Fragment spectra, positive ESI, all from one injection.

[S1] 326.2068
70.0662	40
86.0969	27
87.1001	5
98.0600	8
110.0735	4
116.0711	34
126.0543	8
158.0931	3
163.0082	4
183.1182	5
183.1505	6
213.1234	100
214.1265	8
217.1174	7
Tentatively Ile-Pro-Pro, CCC(C)C(N)C(=O)N1CCCC1C(=O)N1CCCC1C(=O)O or a related isomer (C16H27N3O4, [M+H]+). Likely class: Polypeptides. Estimated probability 0.52. RT 90 s.
Possible structures for C16H27N3O4 [M+H]+ (probability): Ile-Pro-Pro, CCC(C)C(N)C(=O)N1CCCC1C(=O)N1CCCC1C(=O)O: 34%; Leu-Pro-Pro, CC(C)CC(N)C(=O)N1CCCC1C(=O)N1CCCC1C(=O)O: 30%; other: 36%
Assigned peaks: 217.1174 C9H17N2O4+ loss of C7H11N; 213.1234 C10H17N2O3+ loss of C6H11NO; 126.0543 C6H8NO2+; 116.0711 C5H10NO2+; 98.0600 C5H8NO+; 86.0969 C5H12N+

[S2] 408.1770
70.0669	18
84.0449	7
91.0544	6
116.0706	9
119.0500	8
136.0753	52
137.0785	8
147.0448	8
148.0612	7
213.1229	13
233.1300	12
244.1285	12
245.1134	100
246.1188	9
Tentatively Tyr-Pro-Glu, NC(Cc1ccc(O)cc1)C(=O)N1CCCC1C(=O)NC(CCC(=O)O)C(=O)O or a related isomer (C19H25N3O7, [M+H]+). Estimated probability 0.62. RT 92 s.
Possible structures for C19H25N3O7 [M+H]+ (probability): Tyr-Pro-Glu, NC(Cc1ccc(O)cc1)C(=O)N1CCCC1C(=O)NC(CCC(=O)O)C(=O)O: 62%; other: 38%
Assigned peaks: 245.1134 C10H17N2O5+ loss of C9H9NO2; 244.1285 C10H18N3O4+ loss of C9H8O3; 213.1229 C10H17N2O3+ loss of C9H9NO4; 148.0612 C5H10NO4+; 147.0448 C9H7O2+; 136.0753 C8H10NO+; 119.0500 C8H7O+; 116.0706 C5H10NO2+; 91.0544 C7H7+; 84.0449 C4H6NO+

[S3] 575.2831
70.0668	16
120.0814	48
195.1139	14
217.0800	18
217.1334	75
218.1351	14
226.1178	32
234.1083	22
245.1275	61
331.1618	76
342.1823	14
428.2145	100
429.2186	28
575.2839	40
Likely NC(=O)CCC(NC(=O)C1CCCN1C(=O)C1CCCN1C(=O)C(N)Cc1ccccc1)C(=O)NC(CO)C(=O)O or a close isomer (C27H38N6O8, [M+H]+). Likely class: Polypeptides. Estimated probability 0.75. RT 99 s.
Possible structures for C27H38N6O8 [M+H]+ (probability): NC(=O)CCC(NC(=O)C1CCCN1C(=O)C1CCCN1C(=O)C(N)Cc1ccccc1)C(=O)NC(CO)C(=O)O: 75%; other: 25%
Assigned peaks: 575.2839 C27H39N6O8+ precursor; 428.2145 C18H30N5O7+ loss of C9H9NO; 331.1618 C13H23N4O6+; 245.1275 C14H17N2O2+; 234.1083 C8H16N3O5+; 226.1178 C10H16N3O3+; 217.1334 C13H17N2O+; 217.0800 C6H11N5O4+•; 120.0814 C8H10N+

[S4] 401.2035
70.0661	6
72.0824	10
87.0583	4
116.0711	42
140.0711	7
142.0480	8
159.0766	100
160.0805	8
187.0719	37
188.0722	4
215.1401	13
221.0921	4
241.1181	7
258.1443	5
Likely formula C17H28N4O7 ([M+H]+, ion C17H29N4O7+). Estimated probability 0.80. RT 100 s.
Assigned peaks: 258.1443 C11H20N3O4+ loss of C6H9NO3; 241.1181 C11H17N2O4+ loss of C6H12N2O3; 187.0719 C7H11N2O4+; 159.0766 C6H11N2O3+; 140.0711 C7H10NO2+; 116.0711 C5H10NO2+; 70.0661 C4H8N+

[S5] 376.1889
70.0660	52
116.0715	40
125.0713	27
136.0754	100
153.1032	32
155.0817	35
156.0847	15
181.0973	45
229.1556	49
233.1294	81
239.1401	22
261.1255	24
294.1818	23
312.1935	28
Likely formula C16H29N3O5S ([M+H]+, ion C16H30N3O5S+). A better scan would help confirm this. Estimated probability 0.92. RT 101 s.
Assigned peaks: 294.1818 C15H24N3O3+ loss of CH6O2S; 261.1255 C11H21N2O3S+ loss of C5H9NO2; 239.1401 C12H19N2O3+ loss of C4H11NO2S; 233.1294 C13H17N2O2+ loss of C3H13NO3S; 229.1556 C11H21N2O3+ loss of C5H9NO2S; 181.0973 C9H13N2O2+ loss of C7H17NO3S; 155.0817 C7H11N2O2+; 136.0754 C8H10NO+; 125.0713 C6H9N2O+; 116.0715 C5H10NO2+; 70.0660 C4H8N+

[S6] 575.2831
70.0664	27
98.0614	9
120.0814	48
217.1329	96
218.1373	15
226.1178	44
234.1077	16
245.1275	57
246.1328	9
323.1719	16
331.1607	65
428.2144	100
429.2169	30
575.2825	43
Likely NC(=O)CCC(NC(=O)C1CCCN1C(=O)C1CCCN1C(=O)C(N)Cc1ccccc1)C(=O)NC(CO)C(=O)O or a close isomer (C27H38N6O8, [M+H]+). Likely class: Polypeptides. Estimated probability 0.75. RT 102 s.
Possible structures for C27H38N6O8 [M+H]+ (probability): NC(=O)CCC(NC(=O)C1CCCN1C(=O)C1CCCN1C(=O)C(N)Cc1ccccc1)C(=O)NC(CO)C(=O)O: 75%; other: 25%
Assigned peaks: 575.2825 C27H39N6O8+ precursor; 428.2144 C18H30N5O7+ loss of C9H9NO; 331.1607 C13H23N4O6+; 323.1719 C15H23N4O4+; 245.1275 C14H17N2O2+; 234.1077 C8H16N3O5+; 226.1178 C10H16N3O3+; 217.1329 C13H17N2O+; 120.0814 C8H10N+

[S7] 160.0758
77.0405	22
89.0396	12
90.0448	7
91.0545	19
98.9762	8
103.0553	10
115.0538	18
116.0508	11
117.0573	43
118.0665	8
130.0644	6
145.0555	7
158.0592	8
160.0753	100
The ion is C10H10NO+. A better scan would help confirm this. RT 104 s.

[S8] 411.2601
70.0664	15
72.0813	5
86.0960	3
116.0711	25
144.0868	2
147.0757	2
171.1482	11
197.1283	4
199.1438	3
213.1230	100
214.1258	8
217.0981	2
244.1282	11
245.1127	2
Likely CC(C)C(N)C(=O)NC(C(=O)N1CCCC1C(=O)N1CCCC1C(=O)O)C(C)C or a close isomer (C20H34N4O5, [M+H]+). Likely class: Polypeptides. Estimated probability 0.74. RT 104 s.
Possible structures for C20H34N4O5 [M+H]+ (probability): CC(C)C(N)C(=O)NC(C(=O)N1CCCC1C(=O)N1CCCC1C(=O)O)C(C)C: 74%; other: 26%
Assigned peaks: 244.1282 C10H18N3O4+ loss of C10H17NO; 213.1230 C10H17N2O3+ loss of C10H18N2O2; 197.1283 C10H17N2O2+; 171.1482 C9H19N2O+; 116.0711 C5H10NO2+; 72.0813 C4H10N+

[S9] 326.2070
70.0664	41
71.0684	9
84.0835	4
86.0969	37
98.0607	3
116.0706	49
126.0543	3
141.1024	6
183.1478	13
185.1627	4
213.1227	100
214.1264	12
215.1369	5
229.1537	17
Tentatively Ile-Pro-Pro, CCC(C)C(N)C(=O)N1CCCC1C(=O)N1CCCC1C(=O)O or a related isomer (C16H27N3O4, [M+H]+). Likely class: Polypeptides. Estimated probability 0.52. RT 105 s.
Possible structures for C16H27N3O4 [M+H]+ (probability): Ile-Pro-Pro, CCC(C)C(N)C(=O)N1CCCC1C(=O)N1CCCC1C(=O)O: 34%; Leu-Pro-Pro, CC(C)CC(N)C(=O)N1CCCC1C(=O)N1CCCC1C(=O)O: 30%; other: 36%
Assigned peaks: 229.1537 C11H21N2O3+ loss of C5H7NO; 213.1227 C10H17N2O3+ loss of C6H11NO; 141.1024 C7H13N2O+ loss of C9H15NO3; 116.0706 C5H10NO2+; 86.0969 C5H12N+

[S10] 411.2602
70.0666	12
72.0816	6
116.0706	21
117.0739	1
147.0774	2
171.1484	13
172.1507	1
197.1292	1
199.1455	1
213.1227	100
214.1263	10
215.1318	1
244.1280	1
Likely CC(C)C(N)C(=O)NC(C(=O)N1CCCC1C(=O)N1CCCC1C(=O)O)C(C)C or a close isomer (C20H34N4O5, [M+H]+). Estimated probability 0.76. RT 106 s.
Possible structures for C20H34N4O5 [M+H]+ (probability): CC(C)C(N)C(=O)NC(C(=O)N1CCCC1C(=O)N1CCCC1C(=O)O)C(C)C: 76%; other: 24%
Assigned peaks: 213.1227 C10H17N2O3+ loss of C10H18N2O2; 171.1484 C9H19N2O+; 116.0706 C5H10NO2+; 72.0816 C4H10N+

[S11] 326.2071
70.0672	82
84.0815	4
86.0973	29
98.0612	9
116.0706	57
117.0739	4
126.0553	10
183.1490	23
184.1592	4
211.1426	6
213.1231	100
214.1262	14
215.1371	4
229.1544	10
Tentatively Ile-Pro-Pro, CCC(C)C(N)C(=O)N1CCCC1C(=O)N1CCCC1C(=O)O or a related isomer (C16H27N3O4, [M+H]+). Likely class: Polypeptides. Estimated probability 0.54. RT 107 s.
Possible structures for C16H27N3O4 [M+H]+ (probability): Ile-Pro-Pro, CCC(C)C(N)C(=O)N1CCCC1C(=O)N1CCCC1C(=O)O: 54%; Leu-Pro-Pro, CC(C)CC(N)C(=O)N1CCCC1C(=O)N1CCCC1C(=O)O: 13%; other: 33%
Assigned peaks: 229.1544 C11H21N2O3+ loss of C5H7NO; 213.1231 C10H17N2O3+ loss of C6H11NO; 183.1490 C10H19N2O+ loss of C6H9NO3; 126.0553 C6H8NO2+; 116.0706 C5H10NO2+; 86.0973 C5H12N+

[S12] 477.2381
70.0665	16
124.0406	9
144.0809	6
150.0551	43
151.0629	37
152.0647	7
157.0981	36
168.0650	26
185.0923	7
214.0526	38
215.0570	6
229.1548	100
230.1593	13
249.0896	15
Likely formula C20H36N4O7S ([M+H]+, ion C20H37N4O7S+). Likely class: Polypeptides. Estimated probability 0.89. RT 107 s.
Possible structures for C20H36N4O7S [M+H]+ (probability): CCC(C)C(NC(=O)C1CCCN1C(=O)C(CCS(C)=O)NC(=O)C(N)C(C)O)C(=O)O (in silico): 8%; CC(C)CC(NC(=O)C1CCCN1C(=O)C(CCS(C)=O)NC(=O)C(N)C(C)O)C(=O)O (in silico): 3%; other: 89%
Assigned peaks: 229.1548 C11H21N2O3+; 185.0923 C8H13N2O3+; 168.0650 C8H10NO3+; 157.0981 C7H13N2O2+; 151.0629 C8H9NO2+•; 150.0551 C8H8NO2+; 144.0809 C10H10N+

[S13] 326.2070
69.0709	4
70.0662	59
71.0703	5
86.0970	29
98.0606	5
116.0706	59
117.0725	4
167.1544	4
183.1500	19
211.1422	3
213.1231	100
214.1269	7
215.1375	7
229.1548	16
Tentatively Ile-Pro-Pro, CCC(C)C(N)C(=O)N1CCCC1C(=O)N1CCCC1C(=O)O or a related isomer (C16H27N3O4, [M+H]+). Estimated probability 0.52. RT 108 s.
Possible structures for C16H27N3O4 [M+H]+ (probability): Ile-Pro-Pro, CCC(C)C(N)C(=O)N1CCCC1C(=O)N1CCCC1C(=O)O: 34%; Leu-Pro-Pro, CC(C)CC(N)C(=O)N1CCCC1C(=O)N1CCCC1C(=O)O: 30%; other: 36%
Assigned peaks: 229.1548 C11H21N2O3+ loss of C5H7NO; 213.1231 C10H17N2O3+ loss of C6H11NO; 183.1500 C10H19N2O+ loss of C6H9NO3; 116.0706 C5H10NO2+; 98.0606 C5H8NO+; 86.0970 C5H12N+; 69.0709 C5H9+

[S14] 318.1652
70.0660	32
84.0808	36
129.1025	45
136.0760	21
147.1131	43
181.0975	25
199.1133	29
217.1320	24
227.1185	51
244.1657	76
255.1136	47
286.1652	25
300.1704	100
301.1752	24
Tentative composition C13H24N3O6+. This spectrum alone may not be enough to confirm it. RT 108 s.

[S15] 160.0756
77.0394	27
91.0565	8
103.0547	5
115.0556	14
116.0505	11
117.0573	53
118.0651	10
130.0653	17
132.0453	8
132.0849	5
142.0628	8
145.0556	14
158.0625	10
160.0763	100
Likely formula C10H9NO ([M+H]+, ion C10H10NO+). A better scan would help confirm this. Estimated probability 0.93. RT 109 s.
Assigned peaks: 160.0763 C10H10NO+ precursor; 132.0453 C8H6NO+ loss of C2H4; 130.0653 C9H8N+ loss of CH2O; 118.0651 C8H8N+ loss of C2H2O; 117.0573 C8H7N+•; 103.0547 C8H7+ loss of C2H3NO; 77.0394 C6H5+ loss of C4H5NO

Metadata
Organism or sample type: Pseudomonas aeruginosa
Acquired on: maXis
Method: Bruker maXis LC-MS/MS
Strain: PA14
Dataset: MIMB Feature Based Molecular Networking for Metabolite Annotation Sample Data
Repository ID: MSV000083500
